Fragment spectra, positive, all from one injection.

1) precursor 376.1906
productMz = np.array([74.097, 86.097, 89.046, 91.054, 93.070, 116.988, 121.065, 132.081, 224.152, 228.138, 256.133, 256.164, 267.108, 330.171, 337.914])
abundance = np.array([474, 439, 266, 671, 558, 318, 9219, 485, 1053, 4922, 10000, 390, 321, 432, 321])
annotation = ["C4H12N+", "C5H12N+", "", "C7H7+", "C7H9+", "", "C8H9O+", "C9H10N+", "", "C15H18NO+", "C16H18NO2+", "", "", "", ""]
Call: Ion formula probably C24H26NO3+. Eluted at 223 s.

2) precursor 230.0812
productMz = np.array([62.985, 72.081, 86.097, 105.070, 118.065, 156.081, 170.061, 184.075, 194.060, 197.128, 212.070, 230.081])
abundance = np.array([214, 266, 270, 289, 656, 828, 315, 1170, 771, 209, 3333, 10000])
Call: Losses from the precursor: H2O to 212.070, 2 H2O to 194.060, C2H2O3 to 156.081. Small ions: 156.081 C11H10N+, 118.065 C8H8N+, 105.070 C8H9+, 86.097 C5H12N+, 72.081 C4H10N+. Formula: undetermined. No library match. Eluted at 223 s.

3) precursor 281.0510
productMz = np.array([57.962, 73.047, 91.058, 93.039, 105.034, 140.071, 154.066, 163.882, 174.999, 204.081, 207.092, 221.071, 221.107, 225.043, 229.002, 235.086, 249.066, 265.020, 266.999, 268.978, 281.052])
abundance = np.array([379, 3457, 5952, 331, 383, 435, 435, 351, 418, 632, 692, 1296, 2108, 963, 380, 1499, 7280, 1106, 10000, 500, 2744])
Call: Likely siloxane background ion. Eluted at 224 s.

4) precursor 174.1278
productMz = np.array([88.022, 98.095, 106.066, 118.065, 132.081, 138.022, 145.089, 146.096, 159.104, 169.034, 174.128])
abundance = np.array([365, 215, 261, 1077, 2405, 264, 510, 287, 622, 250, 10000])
annotation = ["", "", "C7H8N+ loss of C5H8", "C8H8N+ loss of C4H8", "C9H10N+ loss of C3H6", "", "C10H11N+•", "C10H12N+ loss of C2H4", "C11H13N+•", "", "C12H16N+ precursor"]
Call: Tentatively 2,2,4-Trimethyl-1,2-dihydroquinoline, CC1=CC(C)(C)Nc2ccccc21 (C12H15N, [M+H]+). Likely class: Quinolines and derivatives. Eluted at 225 s.
Structure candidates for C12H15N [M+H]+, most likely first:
2,2,4-Trimethyl-1,2-dihydroquinoline, CC1=CC(C)(C)Nc2ccccc21 0.65
other 0.35

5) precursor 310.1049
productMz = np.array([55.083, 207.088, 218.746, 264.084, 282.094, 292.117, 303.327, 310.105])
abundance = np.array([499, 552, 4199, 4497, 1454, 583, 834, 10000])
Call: Composition C16H17NNaO4+; not identified further. This ion alone may not settle the call. Some main peaks are unassigned, so the spectrum may be mixed. Eluted at 226 s.

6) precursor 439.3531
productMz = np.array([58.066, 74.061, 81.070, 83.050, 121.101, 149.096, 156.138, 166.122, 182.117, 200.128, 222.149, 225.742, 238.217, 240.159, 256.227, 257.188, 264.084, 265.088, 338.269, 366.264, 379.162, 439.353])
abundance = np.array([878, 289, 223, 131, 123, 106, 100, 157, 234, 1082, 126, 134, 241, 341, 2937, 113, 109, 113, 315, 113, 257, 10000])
annotation = ["C3H8N+", "C3H8NO+", "C6H9+", "C5H7O+", "C9H13+", "", "", "C10H16NO+", "C10H16NO2+", "C10H18NO3+", "C13H20NO2+", "", "C15H28NO+", "", "C15H30NO2+", "", "", "", "C20H36NO3+", "", "", "C25H47N2O4+ precursor"]
Call: Tentatively CC1(C)CC2(CC(C)(C)N1)OC1(CCCCCCCCCCC1)N(CC(O)CO)C2=O (C25H46N2O4, [M+H]+). Likely class: Azaspirodecane derivatives. Eluted at 227 s.
Structure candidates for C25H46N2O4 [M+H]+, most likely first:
CC1(C)CC2(CC(C)(C)N1)OC1(CCCCCCCCCCC1)N(CC(O)CO)C2=O 0.62
other 0.38

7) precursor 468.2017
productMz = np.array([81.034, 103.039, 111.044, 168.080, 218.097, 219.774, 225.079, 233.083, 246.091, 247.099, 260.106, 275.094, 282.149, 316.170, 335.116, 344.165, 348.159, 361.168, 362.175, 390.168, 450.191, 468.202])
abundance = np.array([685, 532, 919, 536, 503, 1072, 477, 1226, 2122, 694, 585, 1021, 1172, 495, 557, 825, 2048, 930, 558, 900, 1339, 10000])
annotation = ["C5H5O+", "C4H7O3+", "C6H7O2+", "C12H10N+", "C16H12N+", "", "C14H11NO2+•", "", "C17H12NO+", "C17H13NO+•", "", "C18H13NO2+•", "C18H20NO2+", "C22H22NO+", "C20H17NO4+•", "C23H22NO2+", "", "C23H23NO3+•", "C23H24NO3+", "C21H26O7+•", "", "C26H30NO7+ precursor"]
Call: Ion formula probably C26H30NO7+. Eluted at 227 s.

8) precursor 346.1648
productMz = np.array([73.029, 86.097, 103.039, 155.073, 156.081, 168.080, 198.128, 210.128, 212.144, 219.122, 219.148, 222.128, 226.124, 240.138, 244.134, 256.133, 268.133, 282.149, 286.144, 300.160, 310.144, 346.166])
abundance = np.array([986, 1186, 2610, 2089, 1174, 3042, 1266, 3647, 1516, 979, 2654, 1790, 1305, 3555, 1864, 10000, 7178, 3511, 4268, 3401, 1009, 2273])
annotation = ["C3H5O2+", "C5H12N+", "C4H7O3+", "C11H9N+•", "C11H10N+", "C12H10N+", "C14H16N+", "C15H16N+", "C15H18N+", "", "", "C16H16N+", "C15H16NO+", "", "C15H18NO2+", "C16H18NO2+ loss of C3H6O3", "C17H18NO2+ loss of C2H6O3", "C18H20NO2+ loss of CH2O2 + H2O", "C17H20NO3+ loss of C2H4O2", "C18H22NO3+ loss of CH2O2", "C19H20NO3+ loss of 2 H2O", "C19H24NO5+ precursor"]
Call: Ion C19H24NO5+, likely [M+H]+ of C19H23NO5; structure open. Eluted at 227 s.

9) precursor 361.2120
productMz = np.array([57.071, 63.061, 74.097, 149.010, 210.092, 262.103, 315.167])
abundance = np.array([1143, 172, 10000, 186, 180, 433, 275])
annotation = ["C4H9+", "", "C4H12N+", "", "", "", ""]
Call: Ion formula probably C20H29N2O4+. Eluted at 227 s.

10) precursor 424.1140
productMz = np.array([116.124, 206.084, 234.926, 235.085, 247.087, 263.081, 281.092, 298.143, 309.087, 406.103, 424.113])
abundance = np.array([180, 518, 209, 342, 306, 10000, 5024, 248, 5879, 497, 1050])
annotation = ["", "", "", "", "", "C16H11N2O2+", "", "", "C17H13N2O4+", "", "C21H18N3O7+ precursor"]
Call: Ion C21H18N3O7+, likely [M+H]+ of C21H17N3O7; structure open. Eluted at 228 s.
Structure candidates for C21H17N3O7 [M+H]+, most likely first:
O=C(O)CC(NC(=O)c1cc2c([nH]c3ccccc32)c(-c2ccc(CO)o2)n1)C(=O)O (in silico) 0.17
other 0.83

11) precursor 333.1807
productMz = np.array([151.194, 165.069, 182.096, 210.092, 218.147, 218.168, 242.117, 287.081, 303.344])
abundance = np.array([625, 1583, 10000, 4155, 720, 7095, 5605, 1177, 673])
annotation = ["", "", "C13H12N+", "", "", "C15H22O+•", "C15H16NO2+ loss of C3H9NO2", "", ""]
Call: Ion formula probably C18H25N2O4+. Eluted at 229 s.

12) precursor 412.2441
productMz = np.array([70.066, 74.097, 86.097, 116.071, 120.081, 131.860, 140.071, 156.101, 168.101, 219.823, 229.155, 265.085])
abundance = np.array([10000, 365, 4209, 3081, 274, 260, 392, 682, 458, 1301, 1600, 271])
annotation = ["C4H8N+", "", "C5H12N+", "C5H10NO2+", "", "", "", "C8H14NO2+", "C9H14NO2+", "", "C11H21N2O3+", ""]
Call: [M+H]+ of C20H33N3O6; a weak lead is CCCNC(=O)C1OC1C(=O)NC(C(=O)N1CCCC1C(=O)OCC)C(C)CC or something close to it. Likely class: Carboxylic acids and derivatives. Eluted at 229 s.

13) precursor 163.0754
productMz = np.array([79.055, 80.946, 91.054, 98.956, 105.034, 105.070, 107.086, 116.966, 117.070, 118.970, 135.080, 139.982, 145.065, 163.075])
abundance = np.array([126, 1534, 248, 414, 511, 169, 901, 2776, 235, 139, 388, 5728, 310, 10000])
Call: Composition C10H11O2+; not identified further. This ion alone may not settle the call. Some main peaks are unassigned, so the spectrum may be mixed. Eluted at 231 s.

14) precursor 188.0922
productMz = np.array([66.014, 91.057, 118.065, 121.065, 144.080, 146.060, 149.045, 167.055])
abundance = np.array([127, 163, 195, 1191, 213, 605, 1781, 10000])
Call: Likely siloxane background ion. Eluted at 231 s.

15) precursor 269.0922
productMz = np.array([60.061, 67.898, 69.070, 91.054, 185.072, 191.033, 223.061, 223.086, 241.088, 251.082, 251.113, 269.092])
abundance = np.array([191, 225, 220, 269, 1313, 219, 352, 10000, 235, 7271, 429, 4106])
annotation = ["", "", "", "", "C11H9N2O+ loss of C4H4O2", "", "", "C14H11N2O+ loss of CH2O2", "", "C15H11N2O2+ loss of H2O", "", "C15H13N2O3+ precursor"]
Call: Tentatively 4-oxo-4-(9H-pyrido[3,4-b]indol-1-yl)butanoic acid, O=C(O)CCC(=O)c1nccc2c1[nH]c1ccccc12 (C15H12N2O3, [M+H]+). Eluted at 234 s.
Structure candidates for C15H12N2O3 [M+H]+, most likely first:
4-oxo-4-(9H-pyrido[3,4-b]indol-1-yl)butanoic acid, O=C(O)CCC(=O)c1nccc2c1[nH]c1ccccc12 0.54
other 0.46

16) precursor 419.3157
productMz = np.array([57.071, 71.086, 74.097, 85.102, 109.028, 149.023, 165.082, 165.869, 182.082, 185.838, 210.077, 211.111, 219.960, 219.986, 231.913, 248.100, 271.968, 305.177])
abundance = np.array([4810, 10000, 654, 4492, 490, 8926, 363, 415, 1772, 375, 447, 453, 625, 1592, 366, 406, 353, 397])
annotation = ["C4H9+", "C5H11+", "", "C6H13+", "C6H5O2+", "C8H5O3+", "", "", "", "", "", "", "", "", "", "", "", ""]
Call: Ion C26H43O4+, likely [M+H]+ of C26H42O4; structure open. Likely class: Benzene and substituted derivatives. Eluted at 234 s.
Structure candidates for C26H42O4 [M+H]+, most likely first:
Diisononyl phthalate, CC(C)CCCCCCOC(=O)c1ccccc1C(=O)OCCCCCCC(C)C 0.30
Bis(3,5,5-trimethylhexyl) phthalate, CC(CCOC(=O)c1ccccc1C(=O)OCCC(C)CC(C)(C)C)CC(C)(C)C 0.05
bis(2,4-dimethylheptyl) benzene-1,2-dicarboxylate, CCCC(C)CC(C)COC(=O)c1ccccc1C(=O)OCC(C)CC(C)CCC 0.03
other 0.62

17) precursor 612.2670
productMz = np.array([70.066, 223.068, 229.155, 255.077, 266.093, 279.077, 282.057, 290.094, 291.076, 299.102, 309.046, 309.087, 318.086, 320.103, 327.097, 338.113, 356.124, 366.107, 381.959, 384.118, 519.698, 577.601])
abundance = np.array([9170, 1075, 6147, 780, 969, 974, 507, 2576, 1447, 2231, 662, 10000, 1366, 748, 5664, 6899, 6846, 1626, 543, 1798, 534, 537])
annotation = ["C4H8N+", "C5H11N4O6+", "C11H21N2O3+", "C14H11N2O3+", "C15H12N3O2+", "C16H11N2O3+", "", "C17H12N3O2+", "", "", "C11H9N4O7+", "C15H11N5O3+•", "", "C18H14N3O3+", "C15H13N5O4+•", "", "C18H18N3O5+", "C16H18N2O8+•", "", "C16H20N2O9+•", "", ""]
Call: Ion C30H38N5O9+, likely [M+H]+ of C30H37N5O9; structure open. Eluted at 235 s.

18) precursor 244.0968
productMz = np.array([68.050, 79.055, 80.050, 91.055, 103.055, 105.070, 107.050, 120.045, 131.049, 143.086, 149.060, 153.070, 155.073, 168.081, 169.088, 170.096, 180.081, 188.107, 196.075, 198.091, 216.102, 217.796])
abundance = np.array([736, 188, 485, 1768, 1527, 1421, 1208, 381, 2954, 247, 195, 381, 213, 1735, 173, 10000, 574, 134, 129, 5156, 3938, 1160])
annotation = ["C4H6N+", "", "C5H6N+", "C7H7+ benzyl/tropylium", "C8H7+", "C8H9+", "C7H7O+", "", "C9H7O+", "", "", "", "", "C12H10N+ loss of C2H4O3", "", "C12H12N+ loss of C2H2O3", "C13H10N+ loss of CH2O2 + H2O", "", "", "C13H12NO+ loss of CH2O2", "C13H14NO2+ loss of CO", ""]
Call: Likely 2-(2-formylpyrrol-1-yl)-3-phenylpropanoic acid, O=Cc1cccn1C(Cc1ccccc1)C(=O)O (C14H13NO3, [M+H]+). Eluted at 236 s.
Structure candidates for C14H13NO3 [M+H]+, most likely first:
2-(2-formylpyrrol-1-yl)-3-phenylpropanoic acid, O=Cc1cccn1C(Cc1ccccc1)C(=O)O 0.71
O=C(O)C1=CCC2C(Cc3ccccc3)C(=O)N12 0.04
other 0.25

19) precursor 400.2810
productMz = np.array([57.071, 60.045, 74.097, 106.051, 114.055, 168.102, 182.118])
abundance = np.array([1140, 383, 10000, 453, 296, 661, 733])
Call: Small ions: 74.097 C4H12N+. Candidate ion formulas, none certain: C20H38N3O5+ (score 0.39, explains 78%). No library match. Eluted at 237 s.

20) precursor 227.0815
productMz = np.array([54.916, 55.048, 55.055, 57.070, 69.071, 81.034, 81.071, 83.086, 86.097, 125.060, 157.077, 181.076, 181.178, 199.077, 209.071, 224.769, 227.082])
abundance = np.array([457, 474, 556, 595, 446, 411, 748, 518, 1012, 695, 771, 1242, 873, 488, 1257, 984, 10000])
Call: Ion C13H11N2O2+, likely [M+H]+ of C13H10N2O2; structure open. Eluted at 240 s.

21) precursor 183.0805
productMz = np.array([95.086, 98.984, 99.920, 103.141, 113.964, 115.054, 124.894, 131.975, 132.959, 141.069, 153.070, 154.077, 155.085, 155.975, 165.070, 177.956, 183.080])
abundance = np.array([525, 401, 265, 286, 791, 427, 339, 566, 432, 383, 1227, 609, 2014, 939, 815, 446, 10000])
annotation = ["", "", "", "", "", "C9H7+ loss of C4H4O", "", "", "", "C11H9+ loss of C2H2O", "C12H9+ loss of CH2O", "C12H10+•", "C12H11+ loss of CO", "", "C13H9+ loss of H2O", "", "C13H11O+ precursor"]
Call: Ion C13H11O+, likely [M+H]+ of C13H10O; structure open. This scan alone may not settle the call. Eluted at 241 s.
Structure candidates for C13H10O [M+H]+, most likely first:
2,8a-dihydrofluoren-9-one, O=C1C2=CCC=CC2=C2C=CC=CC12 0.12
tricyclo[6.4.1.02,7]trideca-2,4,6,9,11-pentaen-13-one, O=C1C2C=CC=CC1c1ccccc12 0.05
tricyclo[6.4.1.04,13]trideca-1(13),4,6,9,11-pentaen-2-one, O=C1CC2=CC=CC3C=CC=CC1=C23 0.05
4-Phenylbenzaldehyde, O=Cc1ccc(-c2ccccc2)cc1 0.05
other 0.73

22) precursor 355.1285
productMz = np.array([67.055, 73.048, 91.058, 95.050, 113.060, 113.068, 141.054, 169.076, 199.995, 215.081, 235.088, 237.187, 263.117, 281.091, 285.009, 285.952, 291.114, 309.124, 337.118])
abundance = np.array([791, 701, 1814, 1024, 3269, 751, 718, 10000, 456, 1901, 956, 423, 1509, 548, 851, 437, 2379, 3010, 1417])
annotation = ["C5H7+", "", "", "C6H7O+", "C6H9O2+", "", "C7H9O3+", "C11H9N2+", "", "C12H11N2O2+", "C15H11N2O+", "", "", "", "", "", "C18H15N2O2+ loss of CH2O2 + H2O", "C18H17N2O3+ loss of CH2O2", ""]
Call: Ion formula probably C19H19N2O5+. Eluted at 241 s.

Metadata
The study covers: Botrytis cinerea, Bacillus subtilis
Instrument: Q Exactive HF
Preparation in this study: Cell pellets extracted with 80% methanol; supernatants extracted with ethyl acetate; dried. UHPLC C18 (Kinetex 50x1 mm), 5 min water/acetonitrile formic acid gradient, Q Exactive HF, positive HESI, DDA.
Method: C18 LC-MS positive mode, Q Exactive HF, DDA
Study: Botrytis-Bacillus - Interaction
Repository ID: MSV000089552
